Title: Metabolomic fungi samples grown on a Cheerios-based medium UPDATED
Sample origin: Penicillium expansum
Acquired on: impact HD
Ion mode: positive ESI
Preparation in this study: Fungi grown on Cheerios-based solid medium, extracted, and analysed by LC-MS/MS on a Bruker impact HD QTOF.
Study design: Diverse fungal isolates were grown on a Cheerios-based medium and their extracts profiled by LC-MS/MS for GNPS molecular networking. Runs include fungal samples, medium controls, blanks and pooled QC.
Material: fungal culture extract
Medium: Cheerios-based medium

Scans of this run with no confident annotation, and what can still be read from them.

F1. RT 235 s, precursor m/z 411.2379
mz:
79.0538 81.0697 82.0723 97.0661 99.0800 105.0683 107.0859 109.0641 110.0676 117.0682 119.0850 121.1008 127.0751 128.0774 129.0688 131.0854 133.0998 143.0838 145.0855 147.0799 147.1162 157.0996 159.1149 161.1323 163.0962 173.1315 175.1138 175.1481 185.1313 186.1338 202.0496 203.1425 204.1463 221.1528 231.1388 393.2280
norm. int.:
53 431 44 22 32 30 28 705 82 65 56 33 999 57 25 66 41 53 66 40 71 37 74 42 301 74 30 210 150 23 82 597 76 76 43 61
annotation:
[C6H7+] [C6H9+] - - - - - [C7H9O+] - - [C9H11+] - [C7H11O2+] - - [C10H11+] [C10H13+] - [C7H13O3+] [C10H11O+] [C11H15+] - - [C12H17+] [C7H15O4+] [C13H17+] - [C13H19+] [C14H17+] - - [C14H19O+] - [C14H21O2+] - -
ID: Best ion formula, uncertain: C22H35O7+.

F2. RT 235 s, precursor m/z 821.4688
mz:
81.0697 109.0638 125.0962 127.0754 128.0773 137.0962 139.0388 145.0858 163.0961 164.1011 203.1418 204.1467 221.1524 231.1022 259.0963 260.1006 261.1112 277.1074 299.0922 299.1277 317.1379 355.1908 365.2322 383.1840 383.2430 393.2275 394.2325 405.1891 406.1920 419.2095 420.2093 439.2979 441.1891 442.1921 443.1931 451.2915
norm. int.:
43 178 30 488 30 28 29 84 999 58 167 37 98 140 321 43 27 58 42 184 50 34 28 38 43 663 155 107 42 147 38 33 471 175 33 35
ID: Fragments with one fitting formula: 145.0858 C7H13O3+, 127.0754 C7H11O2+.

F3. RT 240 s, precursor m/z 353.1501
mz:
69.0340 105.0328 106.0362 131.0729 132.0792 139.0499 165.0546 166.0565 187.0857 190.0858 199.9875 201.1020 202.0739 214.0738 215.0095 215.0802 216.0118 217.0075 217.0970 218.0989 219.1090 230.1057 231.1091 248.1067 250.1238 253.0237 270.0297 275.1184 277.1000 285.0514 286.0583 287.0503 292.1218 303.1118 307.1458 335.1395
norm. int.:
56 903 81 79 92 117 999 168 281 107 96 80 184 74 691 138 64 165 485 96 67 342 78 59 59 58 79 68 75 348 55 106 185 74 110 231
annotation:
[C4H5O+] [C7H5O+] - - - [C6H7N2O2+] [C9H9O3+] - [C11H11N2O+] [C11H12NO2+] - [C12H13N2O+] [C11H10N2O2+•] - - [C12H11N2O2+] - - [C12H13N2O2+] - - - - [C17H14NO+] - - - - - - - - - [C19H15N2O2+] - [C20H19N2O3+]
ID: Ion C20H21N2O4+, likely [M+H]+ of C20H20N2O4; structure open.

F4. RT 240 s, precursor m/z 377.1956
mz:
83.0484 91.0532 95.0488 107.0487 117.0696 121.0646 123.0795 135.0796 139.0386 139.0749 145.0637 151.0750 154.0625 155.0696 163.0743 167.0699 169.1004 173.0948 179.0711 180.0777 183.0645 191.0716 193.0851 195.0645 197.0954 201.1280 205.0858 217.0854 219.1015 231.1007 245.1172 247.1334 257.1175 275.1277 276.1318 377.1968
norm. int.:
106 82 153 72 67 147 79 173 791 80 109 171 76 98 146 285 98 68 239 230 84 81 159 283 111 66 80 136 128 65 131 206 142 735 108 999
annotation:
[C5H7O+] [C7H7+] [C6H7O+] [C7H7O+] [C9H9+] [C8H9O+] [C8H11O+] [C9H11O+] [C7H7O3+] [C8H11O2+] [C10H9O+] [C9H11O2+] - [C8H11O3+] [C10H11O2+] [C9H11O3+] [C13H13+] [C12H13O+] - [C10H12O3+•] [C9H11O4+] - [C11H13O3+] [C10H11O4+] [C14H13O+] - [C12H13O3+] [C13H13O3+] [C13H15O3+] [C14H15O3+] [C15H17O3+] - [C16H17O3+] [C16H19O4+] - [C21H29O6+ precursor]
ID: Ion C21H29O6+, likely [M+H]+ of C21H28O6; structure open.
Possible structures for C21H28O6 [M+H]+ (probability): CCC1OC(C)(C=CC=CC=Cc2cc(OC)c(C)c(=O)o2)C(O)C1(C)O (43%); COc1cc(=O)oc(C=CC=CC(C)=CC2(C)OC(C)C(C)(O)C2O)c1C (3%); other (54%)

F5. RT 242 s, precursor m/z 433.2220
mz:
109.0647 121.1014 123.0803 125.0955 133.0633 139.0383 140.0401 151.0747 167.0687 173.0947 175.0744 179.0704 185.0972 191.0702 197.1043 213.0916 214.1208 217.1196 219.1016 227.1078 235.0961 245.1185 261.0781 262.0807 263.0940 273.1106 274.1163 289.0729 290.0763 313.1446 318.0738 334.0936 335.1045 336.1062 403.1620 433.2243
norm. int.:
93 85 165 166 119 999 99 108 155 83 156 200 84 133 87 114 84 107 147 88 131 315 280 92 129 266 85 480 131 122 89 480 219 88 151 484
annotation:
[C7H9O+] [C9H13+] [C8H11O+] [C8H13O+] [C9H9O+] [C7H7O3+] - [C9H11O2+] [C9H11O3+] [C12H13O+] [C11H11O2+] [C10H11O3+] - [C11H11O3+] - - - - [C13H15O3+] - [C13H15O4+] - - - - [C16H17O4+] - - - - - - - - - [C24H33O7+ precursor]
ID: Best ion formula, uncertain: C24H33O7+.

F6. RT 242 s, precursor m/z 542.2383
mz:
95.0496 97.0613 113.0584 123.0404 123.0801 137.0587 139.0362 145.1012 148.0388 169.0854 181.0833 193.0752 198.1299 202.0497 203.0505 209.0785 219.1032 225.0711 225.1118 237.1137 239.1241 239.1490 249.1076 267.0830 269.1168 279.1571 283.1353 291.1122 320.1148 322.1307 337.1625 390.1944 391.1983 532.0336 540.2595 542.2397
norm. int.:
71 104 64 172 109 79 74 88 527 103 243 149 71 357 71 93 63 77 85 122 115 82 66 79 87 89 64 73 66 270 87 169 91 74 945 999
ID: The ion is C29H36NO9+. A better scan would help confirm this.

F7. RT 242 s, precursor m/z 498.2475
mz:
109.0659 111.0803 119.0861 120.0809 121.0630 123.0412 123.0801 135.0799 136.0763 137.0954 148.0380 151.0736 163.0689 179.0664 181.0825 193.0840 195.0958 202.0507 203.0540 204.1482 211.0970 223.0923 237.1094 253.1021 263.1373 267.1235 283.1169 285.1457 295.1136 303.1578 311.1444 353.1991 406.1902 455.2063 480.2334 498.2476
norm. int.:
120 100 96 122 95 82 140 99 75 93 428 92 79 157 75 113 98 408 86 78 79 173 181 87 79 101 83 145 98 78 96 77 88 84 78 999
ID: Fragments with one fitting formula: 135.0799 C9H11O+, 123.0801 C8H11O+, 120.0809 C8H10N+, 111.0803 C7H11O+. Possible markers: 120.0809 (phenylalanine immonium).

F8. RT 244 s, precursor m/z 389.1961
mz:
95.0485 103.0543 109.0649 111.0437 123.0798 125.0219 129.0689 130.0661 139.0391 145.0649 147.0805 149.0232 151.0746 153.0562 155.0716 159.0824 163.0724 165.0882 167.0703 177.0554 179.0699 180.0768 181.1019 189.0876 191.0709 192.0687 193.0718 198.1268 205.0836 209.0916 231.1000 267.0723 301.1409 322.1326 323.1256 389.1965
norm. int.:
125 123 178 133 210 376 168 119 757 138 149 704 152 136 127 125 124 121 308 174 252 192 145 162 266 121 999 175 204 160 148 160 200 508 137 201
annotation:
[C6H7O+] [C8H7+] [C7H9O+] [C6H7O2+] [C8H11O+] [C6H5O3+] [C10H9+] - [C7H7O3+] [C10H9O+] [C10H11O+] [C8H5O3+] [C9H11O2+] - - - - - [C9H11O3+] - [C10H11O3+] [C10H12O3+•] - - - - - - - - [C14H15O3+] - [C18H21O4+] - [C20H19O4+] [C22H29O6+ precursor]
ID: Ion C22H29O6+, likely [M+H]+ of C22H28O6; structure open.
Possible structures for C22H28O6 [M+H]+ (probability): 7-desmethylcitreoviridin, COc1cc(=O)oc(C=CC=CC=CC=CC2(C)OC(C)C(C)(O)C2O)c1C (44%); other (56%)

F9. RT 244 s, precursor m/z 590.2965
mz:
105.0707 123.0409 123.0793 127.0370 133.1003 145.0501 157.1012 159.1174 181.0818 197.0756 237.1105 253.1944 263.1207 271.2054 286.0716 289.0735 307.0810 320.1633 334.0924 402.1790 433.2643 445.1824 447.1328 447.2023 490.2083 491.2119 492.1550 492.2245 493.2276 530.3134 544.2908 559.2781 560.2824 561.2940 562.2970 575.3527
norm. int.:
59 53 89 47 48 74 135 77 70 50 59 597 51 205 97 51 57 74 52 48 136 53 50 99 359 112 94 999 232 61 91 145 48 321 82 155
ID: Fragments with one fitting formula: 157.1012 C12H13+.

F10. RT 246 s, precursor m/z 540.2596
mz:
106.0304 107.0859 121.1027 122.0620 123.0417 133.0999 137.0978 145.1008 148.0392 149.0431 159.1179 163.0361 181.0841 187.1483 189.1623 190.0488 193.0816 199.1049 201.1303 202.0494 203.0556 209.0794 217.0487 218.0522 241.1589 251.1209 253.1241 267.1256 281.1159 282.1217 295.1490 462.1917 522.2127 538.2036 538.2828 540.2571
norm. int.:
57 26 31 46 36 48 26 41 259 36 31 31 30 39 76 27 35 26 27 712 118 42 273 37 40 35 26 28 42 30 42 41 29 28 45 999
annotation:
- - - - - [C10H13+] - [C11H13+] [C8H6NO2+] - - - - [C14H19+] [C14H21+] - - - - [C11H8NO3+] - [C11H13O4+] [C12H9O4+] - [C17H21O+] - - - [C18H17O3+] - - [C27H28NO6+] - - - [C30H38NO8+ precursor]
ID: Ion C30H38NO8+, likely [M+H]+ of C30H37NO8; structure open.
Possible structures for C30H37NO8 [M+H]+ (probability): COCC1(C)C(OC(=O)C2CC2)CCC2(C)C1CC(O)C1(C)Oc3cc(-c4cccnc4)oc(=O)c3C(O)C21 (5%); CC(=O)OC1CC2C3(C)COC(C)(C)OC3CCC2(C)C2C(O)c3c(cc(-c4cccnc4)oc3=O)OC12C (4%); Pyripyropene Q, CCC(=O)OCC1(C)C(OC(C)=O)CCC2(C)C3C(O)c4c(cc(-c5cccnc5)oc4=O)OC3(C)CCC12 (3%); other (88%)

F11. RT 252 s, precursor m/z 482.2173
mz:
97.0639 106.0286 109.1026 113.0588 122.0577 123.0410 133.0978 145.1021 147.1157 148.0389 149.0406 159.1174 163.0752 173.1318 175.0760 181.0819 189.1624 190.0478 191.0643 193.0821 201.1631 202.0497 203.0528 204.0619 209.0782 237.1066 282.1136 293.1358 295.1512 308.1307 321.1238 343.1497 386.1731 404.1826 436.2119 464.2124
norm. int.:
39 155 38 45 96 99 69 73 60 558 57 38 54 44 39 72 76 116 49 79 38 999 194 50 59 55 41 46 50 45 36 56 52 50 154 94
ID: Precursor loses CH2O2 to 436.2119. Fragments with one fitting formula: 147.1157 C11H15+.

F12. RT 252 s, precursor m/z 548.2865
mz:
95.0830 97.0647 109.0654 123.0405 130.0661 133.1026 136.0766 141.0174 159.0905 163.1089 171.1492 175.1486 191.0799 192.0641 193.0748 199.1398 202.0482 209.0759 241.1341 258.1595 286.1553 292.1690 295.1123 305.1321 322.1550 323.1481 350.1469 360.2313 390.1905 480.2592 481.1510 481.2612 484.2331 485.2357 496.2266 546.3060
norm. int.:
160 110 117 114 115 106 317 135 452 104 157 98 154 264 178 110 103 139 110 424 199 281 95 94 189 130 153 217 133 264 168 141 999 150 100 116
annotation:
- [C6H9O+] [C7H9O+] [C2H7N2O4+] - - - [C6H5O4+] [C10H11N2+] [C9H13N3+•] [C9H19N2O+] - [C10H11N2O2+] [C10H10NO3+] [C13H9N2+] - [C11H8NO3+] - - [C15H20N3O+] - [C20H22NO+] - - - [C18H19N4O2+] [C20H20N3O3+] [C25H30NO+] [C22H24N5O2+] [C26H34N5O4+] - - [C28H30N5O3+] - - -
ID: Best ion formula, uncertain: C30H38N5O5+.

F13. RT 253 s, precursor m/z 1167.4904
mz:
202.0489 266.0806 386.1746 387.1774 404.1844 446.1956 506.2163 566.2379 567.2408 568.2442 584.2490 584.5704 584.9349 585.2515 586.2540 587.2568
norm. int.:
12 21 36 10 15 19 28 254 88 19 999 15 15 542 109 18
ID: The ion is C62H75N2O20+. Another ion of the same compound would help confirm this. Much of the strong signal is not assigned to this ion.

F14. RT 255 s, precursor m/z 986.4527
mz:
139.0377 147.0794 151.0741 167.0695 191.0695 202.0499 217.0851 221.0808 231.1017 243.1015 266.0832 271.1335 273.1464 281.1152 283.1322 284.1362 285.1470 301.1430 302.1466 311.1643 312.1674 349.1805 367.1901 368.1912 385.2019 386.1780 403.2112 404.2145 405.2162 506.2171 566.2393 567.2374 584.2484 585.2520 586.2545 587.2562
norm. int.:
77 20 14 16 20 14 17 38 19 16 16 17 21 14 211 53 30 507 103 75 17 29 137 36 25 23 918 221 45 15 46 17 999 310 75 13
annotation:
[C7H7O3+] - - - - - - - - - - - - - [C18H19O3+] - - - - [C20H23O3+] - - - - - - - - - - - - - - - -
ID: Best ion formula, uncertain: C56H60N9O8+. Another ion of the same compound would help confirm this.

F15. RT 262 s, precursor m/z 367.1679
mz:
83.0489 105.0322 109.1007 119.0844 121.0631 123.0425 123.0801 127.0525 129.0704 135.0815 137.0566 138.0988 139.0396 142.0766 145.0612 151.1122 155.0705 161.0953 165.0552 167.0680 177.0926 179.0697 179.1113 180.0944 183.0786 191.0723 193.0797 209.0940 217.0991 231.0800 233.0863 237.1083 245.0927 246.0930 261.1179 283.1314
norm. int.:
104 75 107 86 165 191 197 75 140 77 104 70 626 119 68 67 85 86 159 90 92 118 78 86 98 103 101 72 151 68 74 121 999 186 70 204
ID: Fragments with one fitting formula: 155.0705 C8H11O3+, 123.0801 C8H11O+, 119.0844 C9H11+, 109.1007 C8H13+, 83.0489 C5H7O+.

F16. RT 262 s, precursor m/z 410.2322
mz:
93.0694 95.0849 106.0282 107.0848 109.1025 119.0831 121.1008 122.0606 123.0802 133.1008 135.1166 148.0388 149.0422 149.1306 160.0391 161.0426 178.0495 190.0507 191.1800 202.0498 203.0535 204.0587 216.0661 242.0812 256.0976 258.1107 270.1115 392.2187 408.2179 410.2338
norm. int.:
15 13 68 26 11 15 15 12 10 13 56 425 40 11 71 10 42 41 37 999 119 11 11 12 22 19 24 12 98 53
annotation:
- - [C6H4NO+] - - - - - - - [C10H15+] [C8H6NO2+] - - [C9H6NO2+] - [C9H8NO3+] - - [C11H8NO3+] - - - - - - - - - [C25H32NO4+ precursor]
ID: [M+H]+ of C25H31NO4; a weak lead is deacetylpyripyropene E, CC12CCC3C(C)(C)C(O)CCC3(C)C1Cc1c(cc(-c3cccnc3)oc1=O)O2 or something close to it.
Possible structures for C25H31NO4 [M+H]+ (probability): deacetylpyripyropene E, CC12CCC3C(C)(C)C(O)CCC3(C)C1Cc1c(cc(-c3cccnc3)oc1=O)O2 (41%); CC(=CCc1c(O)cc(-c2cccnc2)oc1=O)CCC=C(C)CCC1OC1(C)C (16%); other (43%)
